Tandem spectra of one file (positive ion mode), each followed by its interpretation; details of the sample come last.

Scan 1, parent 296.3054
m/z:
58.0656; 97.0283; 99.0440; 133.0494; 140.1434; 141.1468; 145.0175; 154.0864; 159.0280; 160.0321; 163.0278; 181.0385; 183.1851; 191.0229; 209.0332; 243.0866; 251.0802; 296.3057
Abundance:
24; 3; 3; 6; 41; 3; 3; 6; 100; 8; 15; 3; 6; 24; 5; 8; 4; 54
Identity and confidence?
Low-mass fragments fit 140.1434 C9H18N+, 58.0656 C3H8N+. No formula scored well. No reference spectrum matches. Retention time: 0.3 min.

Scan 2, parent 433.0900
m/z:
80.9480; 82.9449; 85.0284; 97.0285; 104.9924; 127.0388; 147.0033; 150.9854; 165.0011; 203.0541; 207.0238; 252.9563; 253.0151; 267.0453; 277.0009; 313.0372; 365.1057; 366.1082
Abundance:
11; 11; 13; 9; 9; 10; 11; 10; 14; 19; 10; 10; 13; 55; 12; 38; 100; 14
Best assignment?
Low-mass fragments fit 85.0284 C4H5O2+. No formula scored well. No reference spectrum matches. Retention time: 0.3 min.

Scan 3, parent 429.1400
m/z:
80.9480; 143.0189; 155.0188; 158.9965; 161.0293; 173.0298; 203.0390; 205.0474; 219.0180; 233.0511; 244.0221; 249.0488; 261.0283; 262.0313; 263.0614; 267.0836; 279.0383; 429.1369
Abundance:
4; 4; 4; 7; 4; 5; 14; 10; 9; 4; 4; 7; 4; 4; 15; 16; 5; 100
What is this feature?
Ion formula probably C19H25O11+. A better scan would help confirm this. Retention time: 0.3 min.

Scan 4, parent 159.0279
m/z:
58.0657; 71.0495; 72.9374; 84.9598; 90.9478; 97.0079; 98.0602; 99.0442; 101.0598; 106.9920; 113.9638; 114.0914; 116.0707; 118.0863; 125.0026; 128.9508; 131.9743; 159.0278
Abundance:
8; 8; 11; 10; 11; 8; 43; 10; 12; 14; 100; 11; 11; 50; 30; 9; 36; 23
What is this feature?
No formula scored well. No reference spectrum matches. Retention time: 0.4 min.

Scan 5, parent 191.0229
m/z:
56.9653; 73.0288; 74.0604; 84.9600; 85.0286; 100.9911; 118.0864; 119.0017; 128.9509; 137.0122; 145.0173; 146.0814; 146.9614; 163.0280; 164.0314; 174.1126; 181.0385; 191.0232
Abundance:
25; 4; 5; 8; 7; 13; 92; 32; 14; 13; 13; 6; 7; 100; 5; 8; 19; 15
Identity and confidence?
Reads as calcium adduct ion (CaC5H11O5+). (p = 0.58). Retention time: 0.4 min.

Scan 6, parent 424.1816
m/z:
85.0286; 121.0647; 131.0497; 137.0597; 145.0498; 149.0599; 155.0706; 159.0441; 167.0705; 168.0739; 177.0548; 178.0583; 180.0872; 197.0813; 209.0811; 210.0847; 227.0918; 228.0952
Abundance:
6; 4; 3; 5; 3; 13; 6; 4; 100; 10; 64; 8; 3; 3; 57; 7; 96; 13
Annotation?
[M+NH4]+ of C17H26O11; a weak lead is COc1cc(C(O)C(CO)OC2OC(CO)C(O)C(O)C2O)cc(OC)c1O or something close to it. (p = 0.51). Retention time: 0.4 min.
Ranked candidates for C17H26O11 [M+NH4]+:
  COc1cc(C(O)C(O)CO)cc(OC)c1OC1OC(CO)C(O)C(O)C1O: 15%
  COc1cc(C(O)C(CO)OC2OC(CO)C(O)C(O)C2O)cc(OC)c1O: 13%
  COc1cc(C(OC2OC(CO)C(O)C(O)C2O)C(O)CO)cc(OC)c1O: 12%
  COc1cc(C(O)C(O)COC2OC(CO)C(O)C(O)C2O)cc(OC)c1O: 3%
  none of these: 57%
Assigned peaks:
  227.0918: C11H15O5+
  209.0811: C11H13O4+
  177.0548: C10H9O3+
  167.0705: C9H11O3+
  159.0441: C10H7O2+
  155.0706: C8H11O3+
  149.0599: C9H9O2+
  137.0597: C8H9O2+
  85.0286: C4H5O2+

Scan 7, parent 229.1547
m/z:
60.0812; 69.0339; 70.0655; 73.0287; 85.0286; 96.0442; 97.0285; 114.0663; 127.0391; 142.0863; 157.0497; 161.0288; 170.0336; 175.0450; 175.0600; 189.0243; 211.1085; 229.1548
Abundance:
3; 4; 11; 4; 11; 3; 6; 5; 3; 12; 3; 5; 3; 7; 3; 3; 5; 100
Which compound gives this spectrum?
Ion formula probably C11H21N2O3+. (p = 0.59). Retention time: 0.3 min.
Assigned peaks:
  229.1548: C11H21N2O3+ (precursor)
  142.0863: C7H12NO2+
  127.0391: C6H7O3+
  97.0285: C5H5O2+
  96.0442: C5H6NO+
  85.0286: C4H5O2+
  73.0287: C3H5O2+
  70.0655: C4H8N+
  69.0339: C4H5O+
  60.0812: C3H10N+

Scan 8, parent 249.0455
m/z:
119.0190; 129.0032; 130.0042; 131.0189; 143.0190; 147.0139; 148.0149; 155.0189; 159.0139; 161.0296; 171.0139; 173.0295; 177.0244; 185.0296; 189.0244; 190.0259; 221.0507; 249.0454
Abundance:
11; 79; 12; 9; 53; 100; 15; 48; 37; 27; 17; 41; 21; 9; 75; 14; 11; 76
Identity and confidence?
Mass differences fit CO to 221.0507, C2H4O2 to 189.0244. Ranked ion formulas (unconfirmed): C6H9N4O7+, score 0.13. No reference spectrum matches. Retention time: 0.3 min.

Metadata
Source: Homo sapiens
MS platform: Q Exactive
Time: day 5
Method: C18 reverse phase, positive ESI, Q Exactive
Extract: ethanol-water (9:1)
Material: oral cavity swab
